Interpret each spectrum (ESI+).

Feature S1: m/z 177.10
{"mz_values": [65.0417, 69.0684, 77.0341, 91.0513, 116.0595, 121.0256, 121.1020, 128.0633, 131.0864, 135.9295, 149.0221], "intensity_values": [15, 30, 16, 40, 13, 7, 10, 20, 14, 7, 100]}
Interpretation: Reads as inorganic or metal-containing ion. This scan alone may not settle the call. RT = 703 s

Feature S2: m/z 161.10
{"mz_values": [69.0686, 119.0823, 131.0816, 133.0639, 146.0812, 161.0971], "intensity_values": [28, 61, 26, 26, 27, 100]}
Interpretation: Reads as inorganic or metal-containing ion. This scan alone may not settle the call. The spectrum may be mixed. RT = 703 s

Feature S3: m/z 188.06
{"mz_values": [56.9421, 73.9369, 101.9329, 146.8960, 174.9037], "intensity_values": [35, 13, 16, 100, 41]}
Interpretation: Reads as inorganic or metal-containing ion. This scan alone may not settle the call. RT = 705 s

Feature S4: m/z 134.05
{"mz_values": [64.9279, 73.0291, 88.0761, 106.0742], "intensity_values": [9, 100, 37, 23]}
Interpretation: Reads as inorganic or metal-containing ion. This scan alone may not settle the call. RT = 705 s

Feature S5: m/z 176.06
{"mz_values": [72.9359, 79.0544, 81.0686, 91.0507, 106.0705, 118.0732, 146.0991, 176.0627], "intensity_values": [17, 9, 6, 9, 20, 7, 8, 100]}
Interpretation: Reads as inorganic or metal-containing ion. This scan alone may not settle the call. RT = 702 s

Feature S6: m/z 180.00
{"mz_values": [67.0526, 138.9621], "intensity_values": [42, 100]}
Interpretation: Reads as inorganic or metal-containing ion. This scan alone may not settle the call. RT = 701 s

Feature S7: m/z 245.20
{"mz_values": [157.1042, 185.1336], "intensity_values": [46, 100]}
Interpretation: Reads as inorganic or metal-containing ion. This scan alone may not settle the call. RT = 702 s

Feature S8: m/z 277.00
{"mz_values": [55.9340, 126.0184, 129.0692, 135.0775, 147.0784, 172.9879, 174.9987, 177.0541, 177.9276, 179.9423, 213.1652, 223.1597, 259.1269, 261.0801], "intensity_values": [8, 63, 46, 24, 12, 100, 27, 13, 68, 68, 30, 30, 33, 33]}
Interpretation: Reads as inorganic or metal-containing ion. This scan alone may not settle the call. RT = 704 s

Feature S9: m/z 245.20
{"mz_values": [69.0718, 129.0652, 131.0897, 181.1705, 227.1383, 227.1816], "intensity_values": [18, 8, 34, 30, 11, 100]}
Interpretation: Reads as inorganic or metal-containing ion. This scan alone may not settle the call. RT = 704 s

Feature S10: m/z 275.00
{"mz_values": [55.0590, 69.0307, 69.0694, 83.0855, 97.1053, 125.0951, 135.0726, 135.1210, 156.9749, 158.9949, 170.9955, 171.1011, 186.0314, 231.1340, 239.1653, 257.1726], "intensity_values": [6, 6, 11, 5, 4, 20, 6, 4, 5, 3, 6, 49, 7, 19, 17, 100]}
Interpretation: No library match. No confident formula. Small ions: 69.0694 C5H9+. RT = 704 s

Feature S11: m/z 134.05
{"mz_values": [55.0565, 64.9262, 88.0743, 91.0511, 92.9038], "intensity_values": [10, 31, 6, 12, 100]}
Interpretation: Reads as inorganic or metal-containing ion. This scan alone may not settle the call. RT = 703 s

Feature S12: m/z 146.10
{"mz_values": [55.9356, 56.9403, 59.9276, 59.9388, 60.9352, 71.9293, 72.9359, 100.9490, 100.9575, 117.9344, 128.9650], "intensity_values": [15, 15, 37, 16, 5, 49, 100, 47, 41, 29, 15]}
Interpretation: Reads as inorganic or metal-containing ion. RT = 703 s

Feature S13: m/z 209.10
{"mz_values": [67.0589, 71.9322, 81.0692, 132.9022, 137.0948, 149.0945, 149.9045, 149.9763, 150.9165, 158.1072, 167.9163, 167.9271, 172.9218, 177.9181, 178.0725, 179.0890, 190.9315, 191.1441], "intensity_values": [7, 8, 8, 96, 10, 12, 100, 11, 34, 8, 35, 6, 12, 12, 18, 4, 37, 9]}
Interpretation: Reads as inorganic or metal-containing ion. RT = 701 s

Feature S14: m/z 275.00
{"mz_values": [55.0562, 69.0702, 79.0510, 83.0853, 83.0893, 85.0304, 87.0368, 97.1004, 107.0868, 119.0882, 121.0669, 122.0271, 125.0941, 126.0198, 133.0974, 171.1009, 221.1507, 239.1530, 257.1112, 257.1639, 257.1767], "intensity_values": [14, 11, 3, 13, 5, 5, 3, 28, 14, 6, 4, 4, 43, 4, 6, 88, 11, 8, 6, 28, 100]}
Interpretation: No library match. No confident formula. Small ions: 69.0702 C5H9+. RT = 702 s

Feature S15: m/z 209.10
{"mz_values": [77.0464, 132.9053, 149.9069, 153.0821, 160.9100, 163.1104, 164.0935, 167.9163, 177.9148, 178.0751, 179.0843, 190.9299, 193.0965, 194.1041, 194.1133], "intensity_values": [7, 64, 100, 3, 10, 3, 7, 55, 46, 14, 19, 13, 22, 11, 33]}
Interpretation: Reads as inorganic or metal-containing ion. RT = 704 s

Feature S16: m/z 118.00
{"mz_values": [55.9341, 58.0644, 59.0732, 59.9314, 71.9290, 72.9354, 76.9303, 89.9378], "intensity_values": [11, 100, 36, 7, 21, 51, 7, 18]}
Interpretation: Reads as inorganic or metal-containing ion. RT = 703 s

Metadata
Sample origin: Mus musculus
MS platform: ABI Sciex 5600 TripleTOF
Preparation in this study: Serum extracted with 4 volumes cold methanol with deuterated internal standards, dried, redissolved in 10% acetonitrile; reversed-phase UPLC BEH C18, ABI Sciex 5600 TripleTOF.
Treatment: none (chow diet)
Material: serum
Genotype: wild type
Sample: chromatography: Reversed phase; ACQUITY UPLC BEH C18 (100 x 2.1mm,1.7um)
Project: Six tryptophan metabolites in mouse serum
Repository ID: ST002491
